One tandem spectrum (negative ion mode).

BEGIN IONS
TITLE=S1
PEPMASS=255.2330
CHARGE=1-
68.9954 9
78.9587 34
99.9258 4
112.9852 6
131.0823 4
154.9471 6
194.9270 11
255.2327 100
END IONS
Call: C16H31O2-; most likely C16H32O2 as [M-H]-. No structure assigned. RT 572 s. CE 35.

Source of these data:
Source: Homo sapiens
Mass spectrometer: Thermo Orbitrap Fusion Lumos Tribrid
Material: bone marrow serum
Clinical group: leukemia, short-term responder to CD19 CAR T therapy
Method: HILIC negative
Treatment: CD19 CAR T cell therapy
Time: day 28 after CAR T infusion
Sample metadata: outcome: Short term responders
Dataset: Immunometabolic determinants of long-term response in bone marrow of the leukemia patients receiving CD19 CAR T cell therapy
